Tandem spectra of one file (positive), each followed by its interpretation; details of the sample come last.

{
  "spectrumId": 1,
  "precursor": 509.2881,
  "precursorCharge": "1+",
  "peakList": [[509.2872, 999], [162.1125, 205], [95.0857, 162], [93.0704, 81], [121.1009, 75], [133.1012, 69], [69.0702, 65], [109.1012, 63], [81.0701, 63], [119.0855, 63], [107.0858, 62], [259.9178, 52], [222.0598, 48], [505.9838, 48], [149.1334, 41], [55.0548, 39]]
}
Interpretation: Small ions: 149.1334 C11H17+, 133.1012 C10H13+, 121.1009 C9H13+, 119.0855 C9H11+, 109.1012 C8H13+, 107.0858 C8H11+, 95.0857 C7H11+, 93.0704 C7H9+, 81.0701 C6H9+, 69.0702 C5H9+, 55.0548 C4H7+. Observed at 320 s.

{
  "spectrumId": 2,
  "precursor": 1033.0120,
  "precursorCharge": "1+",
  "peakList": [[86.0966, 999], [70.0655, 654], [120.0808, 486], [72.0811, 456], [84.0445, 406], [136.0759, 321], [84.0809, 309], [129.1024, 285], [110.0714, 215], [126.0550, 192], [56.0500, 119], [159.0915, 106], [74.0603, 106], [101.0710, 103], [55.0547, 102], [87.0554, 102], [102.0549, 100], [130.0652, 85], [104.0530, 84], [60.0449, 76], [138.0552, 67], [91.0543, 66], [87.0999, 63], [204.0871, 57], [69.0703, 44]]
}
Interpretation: Small ions: 159.0915 C10H11N2+, 138.0552 C7H8NO2+, 136.0759 C8H10NO+, 130.0652 C9H8N+, 120.0808 C8H10N+, 102.0549 C4H8NO2+, 101.0710 C4H9N2O+, 91.0543 C7H7+, 87.0554 C3H7N2O+, 86.0966 C5H12N+, 84.0809 C5H10N+, 84.0445 C4H6NO+, 74.0603 C3H8NO+, 72.0811 C4H10N+, 70.0655 C4H8N+, 60.0449 C2H6NO+, 56.0500 C3H6N+, 55.0547 C4H7+. Possible markers: 136.0759 (tyrosine immonium), 120.0808 (phenylalanine immonium), 86.0966 (leucine or isoleucine immonium). Observed at 293 s.

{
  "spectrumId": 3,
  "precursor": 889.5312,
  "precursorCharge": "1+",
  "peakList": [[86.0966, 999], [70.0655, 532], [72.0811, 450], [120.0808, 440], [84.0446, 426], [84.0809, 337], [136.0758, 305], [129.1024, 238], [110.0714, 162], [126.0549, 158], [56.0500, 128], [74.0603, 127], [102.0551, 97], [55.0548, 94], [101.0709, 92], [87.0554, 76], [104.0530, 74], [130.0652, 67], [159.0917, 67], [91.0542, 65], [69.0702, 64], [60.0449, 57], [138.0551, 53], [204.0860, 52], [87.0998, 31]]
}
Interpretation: Small ions: 159.0917 C10H11N2+, 138.0551 C7H8NO2+, 130.0652 C9H8N+, 129.1024 C6H13N2O+, 120.0808 C8H10N+, 102.0551 C4H8NO2+, 101.0709 C4H9N2O+, 91.0542 C7H7+, 87.0554 C3H7N2O+, 86.0966 C5H12N+, 84.0809 C5H10N+, 84.0446 C4H6NO+, 74.0603 C3H8NO+, 72.0811 C4H10N+, 70.0655 C4H8N+, 69.0702 C5H9+, 60.0449 C2H6NO+, 56.0500 C3H6N+, 55.0548 C4H7+. Possible markers: 120.0808 (phenylalanine immonium), 86.0966 (leucine or isoleucine immonium), 84.0809 (lysine or pipecolate immonium). Observed at 294 s.

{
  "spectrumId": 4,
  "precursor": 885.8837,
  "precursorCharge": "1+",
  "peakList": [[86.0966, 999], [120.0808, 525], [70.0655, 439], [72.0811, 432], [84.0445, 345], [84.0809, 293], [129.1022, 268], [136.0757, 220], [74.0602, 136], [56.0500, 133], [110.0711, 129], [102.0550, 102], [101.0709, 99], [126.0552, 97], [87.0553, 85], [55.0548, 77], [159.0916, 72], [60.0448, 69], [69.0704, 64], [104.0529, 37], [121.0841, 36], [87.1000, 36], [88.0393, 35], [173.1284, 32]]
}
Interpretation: Small ions: 159.0916 C10H11N2+, 126.0552 C6H8NO2+, 120.0808 C8H10N+, 110.0711 C5H8N3+, 102.0550 C4H8NO2+, 101.0709 C4H9N2O+, 87.0553 C3H7N2O+, 86.0966 C5H12N+, 84.0809 C5H10N+, 84.0445 C4H6NO+, 74.0602 C3H8NO+, 72.0811 C4H10N+, 70.0655 C4H8N+, 69.0704 C5H9+, 60.0448 C2H6NO+, 56.0500 C3H6N+, 55.0548 C4H7+. Possible markers: 120.0808 (phenylalanine immonium), 86.0966 (leucine or isoleucine immonium), 84.0809 (lysine or pipecolate immonium). Observed at 305 s.

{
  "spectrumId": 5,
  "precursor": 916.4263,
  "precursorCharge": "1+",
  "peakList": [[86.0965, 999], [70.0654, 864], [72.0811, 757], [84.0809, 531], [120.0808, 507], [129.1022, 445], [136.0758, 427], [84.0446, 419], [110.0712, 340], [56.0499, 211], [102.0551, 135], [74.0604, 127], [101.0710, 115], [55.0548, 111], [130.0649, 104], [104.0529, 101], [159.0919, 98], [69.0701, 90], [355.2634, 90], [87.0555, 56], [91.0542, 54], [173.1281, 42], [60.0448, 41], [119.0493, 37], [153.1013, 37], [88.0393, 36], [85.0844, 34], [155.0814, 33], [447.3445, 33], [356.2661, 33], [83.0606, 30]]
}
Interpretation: Small ions: 159.0919 C10H11N2+, 130.0649 C9H8N+, 120.0808 C8H10N+, 110.0712 C5H8N3+, 102.0551 C4H8NO2+, 101.0710 C4H9N2O+, 91.0542 C7H7+, 87.0555 C3H7N2O+, 86.0965 C5H12N+, 84.0809 C5H10N+, 84.0446 C4H6NO+, 74.0604 C3H8NO+, 72.0811 C4H10N+, 70.0654 C4H8N+, 69.0701 C5H9+, 56.0499 C3H6N+, 55.0548 C4H7+. Possible markers: 120.0808 (phenylalanine immonium), 110.0712 (histidine immonium), 86.0965 (leucine or isoleucine immonium). Observed at 284 s.

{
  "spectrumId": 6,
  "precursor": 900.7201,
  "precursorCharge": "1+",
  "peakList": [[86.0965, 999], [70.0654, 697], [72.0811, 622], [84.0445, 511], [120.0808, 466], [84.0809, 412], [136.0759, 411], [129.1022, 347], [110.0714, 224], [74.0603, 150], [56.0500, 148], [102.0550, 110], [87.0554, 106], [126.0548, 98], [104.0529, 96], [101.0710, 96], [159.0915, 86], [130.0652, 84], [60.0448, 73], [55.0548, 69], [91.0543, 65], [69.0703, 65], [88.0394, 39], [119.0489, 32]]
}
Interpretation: Small ions: 159.0915 C10H11N2+, 136.0759 C8H10NO+, 130.0652 C9H8N+, 120.0808 C8H10N+, 102.0550 C4H8NO2+, 101.0710 C4H9N2O+, 91.0543 C7H7+, 87.0554 C3H7N2O+, 86.0965 C5H12N+, 84.0809 C5H10N+, 84.0445 C4H6NO+, 74.0603 C3H8NO+, 72.0811 C4H10N+, 70.0654 C4H8N+, 69.0703 C5H9+, 60.0448 C2H6NO+, 56.0500 C3H6N+, 55.0548 C4H7+. Possible markers: 136.0759 (tyrosine immonium), 120.0808 (phenylalanine immonium), 86.0965 (leucine or isoleucine immonium). Observed at 292 s.

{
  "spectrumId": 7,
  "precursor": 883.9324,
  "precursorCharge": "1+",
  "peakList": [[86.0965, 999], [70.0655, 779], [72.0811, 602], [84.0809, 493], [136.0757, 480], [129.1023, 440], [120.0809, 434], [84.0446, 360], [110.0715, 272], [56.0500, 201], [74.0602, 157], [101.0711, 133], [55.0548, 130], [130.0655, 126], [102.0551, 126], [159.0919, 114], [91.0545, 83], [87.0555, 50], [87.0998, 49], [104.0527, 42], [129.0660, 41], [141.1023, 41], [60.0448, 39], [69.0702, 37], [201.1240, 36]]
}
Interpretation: Small ions: 159.0919 C10H11N2+, 130.0655 C9H8N+, 120.0809 C8H10N+, 102.0551 C4H8NO2+, 101.0711 C4H9N2O+, 91.0545 C7H7+, 87.0555 C3H7N2O+, 86.0965 C5H12N+, 84.0809 C5H10N+, 84.0446 C4H6NO+, 74.0602 C3H8NO+, 72.0811 C4H10N+, 70.0655 C4H8N+, 56.0500 C3H6N+, 55.0548 C4H7+. Possible markers: 120.0809 (phenylalanine immonium), 86.0965 (leucine or isoleucine immonium), 84.0809 (lysine or pipecolate immonium). Observed at 290 s.

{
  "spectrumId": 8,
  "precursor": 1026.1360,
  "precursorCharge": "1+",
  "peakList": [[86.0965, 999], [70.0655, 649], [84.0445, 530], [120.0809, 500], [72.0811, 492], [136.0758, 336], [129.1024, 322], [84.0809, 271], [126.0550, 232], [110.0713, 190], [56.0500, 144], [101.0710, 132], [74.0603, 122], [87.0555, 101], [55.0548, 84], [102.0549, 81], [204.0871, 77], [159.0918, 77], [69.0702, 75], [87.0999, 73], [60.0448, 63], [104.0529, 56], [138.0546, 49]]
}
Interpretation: Small ions: 159.0918 C10H11N2+, 129.1024 C6H13N2O+, 120.0809 C8H10N+, 102.0549 C4H8NO2+, 101.0710 C4H9N2O+, 87.0555 C3H7N2O+, 86.0965 C5H12N+, 84.0809 C5H10N+, 84.0445 C4H6NO+, 74.0603 C3H8NO+, 72.0811 C4H10N+, 70.0655 C4H8N+, 69.0702 C5H9+, 60.0448 C2H6NO+, 56.0500 C3H6N+, 55.0548 C4H7+. Possible markers: 120.0809 (phenylalanine immonium), 86.0965 (leucine or isoleucine immonium), 84.0809 (lysine or pipecolate immonium). Observed at 294 s.

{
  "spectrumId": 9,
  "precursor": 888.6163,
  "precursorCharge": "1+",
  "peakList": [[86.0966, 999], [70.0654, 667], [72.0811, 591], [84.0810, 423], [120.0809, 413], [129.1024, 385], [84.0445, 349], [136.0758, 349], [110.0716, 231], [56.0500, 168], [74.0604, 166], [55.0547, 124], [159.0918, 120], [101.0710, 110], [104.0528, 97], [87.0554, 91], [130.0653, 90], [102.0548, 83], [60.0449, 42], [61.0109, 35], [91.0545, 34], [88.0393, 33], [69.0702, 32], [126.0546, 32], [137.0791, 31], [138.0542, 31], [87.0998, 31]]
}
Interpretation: Small ions: 159.0918 C10H11N2+, 130.0653 C9H8N+, 129.1024 C6H13N2O+, 120.0809 C8H10N+, 102.0548 C4H8NO2+, 101.0710 C4H9N2O+, 87.0554 C3H7N2O+, 86.0966 C5H12N+, 84.0810 C5H10N+, 84.0445 C4H6NO+, 74.0604 C3H8NO+, 72.0811 C4H10N+, 70.0654 C4H8N+, 56.0500 C3H6N+, 55.0547 C4H7+. Possible markers: 120.0809 (phenylalanine immonium), 86.0966 (leucine or isoleucine immonium), 84.0810 (lysine or pipecolate immonium). Observed at 291 s.

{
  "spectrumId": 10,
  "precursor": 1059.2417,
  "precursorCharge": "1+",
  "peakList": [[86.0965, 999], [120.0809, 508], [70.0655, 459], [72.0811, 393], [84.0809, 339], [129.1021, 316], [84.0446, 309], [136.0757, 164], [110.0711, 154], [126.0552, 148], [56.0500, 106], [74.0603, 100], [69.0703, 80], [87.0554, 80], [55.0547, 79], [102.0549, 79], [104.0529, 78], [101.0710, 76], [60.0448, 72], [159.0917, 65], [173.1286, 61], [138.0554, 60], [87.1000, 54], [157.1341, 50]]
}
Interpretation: Small ions: 159.0917 C10H11N2+, 138.0554 C7H8NO2+, 126.0552 C6H8NO2+, 120.0809 C8H10N+, 110.0711 C5H8N3+, 102.0549 C4H8NO2+, 101.0710 C4H9N2O+, 87.0554 C3H7N2O+, 86.0965 C5H12N+, 84.0809 C5H10N+, 84.0446 C4H6NO+, 74.0603 C3H8NO+, 72.0811 C4H10N+, 70.0655 C4H8N+, 69.0703 C5H9+, 60.0448 C2H6NO+, 56.0500 C3H6N+, 55.0547 C4H7+. Possible markers: 120.0809 (phenylalanine immonium), 110.0711 (histidine immonium), 86.0965 (leucine or isoleucine immonium). Observed at 305 s.

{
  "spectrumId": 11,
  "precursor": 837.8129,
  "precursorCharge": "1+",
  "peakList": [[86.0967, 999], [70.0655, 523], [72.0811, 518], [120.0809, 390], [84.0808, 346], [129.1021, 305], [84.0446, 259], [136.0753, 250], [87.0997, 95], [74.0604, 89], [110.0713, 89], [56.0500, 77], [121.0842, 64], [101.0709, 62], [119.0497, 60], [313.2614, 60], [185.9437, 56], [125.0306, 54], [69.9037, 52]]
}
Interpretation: Small ions: 120.0809 C8H10N+, 101.0709 C4H9N2O+, 86.0967 C5H12N+, 84.0808 C5H10N+, 84.0446 C4H6NO+, 74.0604 C3H8NO+, 72.0811 C4H10N+, 70.0655 C4H8N+, 56.0500 C3H6N+. Possible markers: 120.0809 (phenylalanine immonium), 86.0967 (leucine or isoleucine immonium), 84.0808 (lysine or pipecolate immonium). Observed at 317 s.

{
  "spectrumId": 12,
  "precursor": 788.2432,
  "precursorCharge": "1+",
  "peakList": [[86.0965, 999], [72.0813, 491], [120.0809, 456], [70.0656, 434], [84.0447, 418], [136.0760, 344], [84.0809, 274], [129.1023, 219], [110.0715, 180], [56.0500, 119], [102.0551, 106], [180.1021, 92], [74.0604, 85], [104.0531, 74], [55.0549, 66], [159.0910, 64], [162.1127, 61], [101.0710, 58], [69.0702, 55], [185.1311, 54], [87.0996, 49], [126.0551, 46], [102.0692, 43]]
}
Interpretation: Small ions: 162.1127 C7H16NO3+, 159.0910 C10H11N2+, 136.0760 C8H10NO+, 120.0809 C8H10N+, 102.0551 C4H8NO2+, 101.0710 C4H9N2O+, 86.0965 C5H12N+, 84.0809 C5H10N+, 84.0447 C4H6NO+, 74.0604 C3H8NO+, 72.0813 C4H10N+, 70.0656 C4H8N+, 69.0702 C5H9+, 56.0500 C3H6N+, 55.0549 C4H7+. Possible markers: 136.0760 (tyrosine immonium), 120.0809 (phenylalanine immonium), 86.0965 (leucine or isoleucine immonium). Observed at 295 s.

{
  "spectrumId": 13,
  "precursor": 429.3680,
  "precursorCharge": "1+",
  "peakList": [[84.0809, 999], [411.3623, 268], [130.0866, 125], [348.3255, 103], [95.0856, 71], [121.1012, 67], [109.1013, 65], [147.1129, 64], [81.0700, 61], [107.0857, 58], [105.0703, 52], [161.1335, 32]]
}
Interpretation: [M+H]+ of C24H48N2O4; a weak lead is 6-amino-2-(12-hydroxyoctadecanoylamino)hexanoic acid, CCCCCCC(O)CCCCCCCCCCC(=O)NC(CCCCN)C(=O)O or something close to it. Observed at 320 s.
Peaks: 81.0700 = C6H9+; 84.0809 = C5H10N+; 95.0856 = C7H11+; 105.0703 = C8H9+; 107.0857 = C8H11+; 109.1013 = C8H13+; 121.1012 = C9H13+; 130.0866 = C6H12NO2+; 147.1129 = C6H15N2O2+; 348.3255 = C23H42NO+
Structure candidates for C24H48N2O4 [M+H]+, most likely first: 6-amino-2-(12-hydroxyoctadecanoylamino)hexanoic acid, CCCCCCC(O)CCCCCCCCCCC(=O)NC(CCCCN)C(=O)O, p=0.25; CCCCCCC(O)CCCCCCCCCCC(=O)NCCCCC(N)C(=O)O (in silico), p=0.03; other, p=0.72

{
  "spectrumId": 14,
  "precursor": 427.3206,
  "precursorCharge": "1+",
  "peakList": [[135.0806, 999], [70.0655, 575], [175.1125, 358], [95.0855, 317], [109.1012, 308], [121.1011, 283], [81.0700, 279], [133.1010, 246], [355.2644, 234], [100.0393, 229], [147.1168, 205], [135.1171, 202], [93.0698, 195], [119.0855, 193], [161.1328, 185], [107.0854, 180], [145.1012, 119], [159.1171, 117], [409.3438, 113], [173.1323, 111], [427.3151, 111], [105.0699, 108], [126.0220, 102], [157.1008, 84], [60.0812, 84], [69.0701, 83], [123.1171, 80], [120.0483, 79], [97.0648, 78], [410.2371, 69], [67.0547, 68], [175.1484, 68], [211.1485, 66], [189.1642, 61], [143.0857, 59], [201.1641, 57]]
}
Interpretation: Small ions: 173.1323 C13H17+, 161.1328 C12H17+, 159.1171 C12H15+, 157.1008 C12H13+, 147.1168 C11H15+, 145.1012 C11H13+, 143.0857 C11H11+, 135.1171 C10H15+, 135.0806 C9H11O+, 133.1010 C10H13+, 123.1171 C9H15+, 121.1011 C9H13+, 119.0855 C9H11+, 109.1012 C8H13+, 107.0854 C8H11+, 105.0699 C8H9+, 100.0393 C4H6NO2+, 95.0855 C7H11+, 93.0698 C7H9+, 81.0700 C6H9+, 70.0655 C4H8N+, 69.0701 C5H9+, 67.0547 C5H7+, 60.0812 C3H10N+. Possible markers: 70.0655 (proline immonium). Observed at 318 s.

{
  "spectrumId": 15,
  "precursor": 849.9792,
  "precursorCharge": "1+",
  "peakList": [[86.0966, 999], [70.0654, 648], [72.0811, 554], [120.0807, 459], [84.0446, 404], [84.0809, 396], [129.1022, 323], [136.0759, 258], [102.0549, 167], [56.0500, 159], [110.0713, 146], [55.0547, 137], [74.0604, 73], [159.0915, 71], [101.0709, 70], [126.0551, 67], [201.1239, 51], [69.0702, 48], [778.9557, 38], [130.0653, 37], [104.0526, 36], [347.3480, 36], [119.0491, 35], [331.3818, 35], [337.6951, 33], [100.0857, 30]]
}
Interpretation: Small ions: 159.0915 C10H11N2+, 136.0759 C8H10NO+, 126.0551 C6H8NO2+, 120.0807 C8H10N+, 110.0713 C5H8N3+, 102.0549 C4H8NO2+, 101.0709 C4H9N2O+, 86.0966 C5H12N+, 84.0809 C5H10N+, 84.0446 C4H6NO+, 74.0604 C3H8NO+, 72.0811 C4H10N+, 70.0654 C4H8N+, 56.0500 C3H6N+, 55.0547 C4H7+. Possible markers: 136.0759 (tyrosine immonium), 120.0807 (phenylalanine immonium), 86.0966 (leucine or isoleucine immonium). Observed at 298 s.
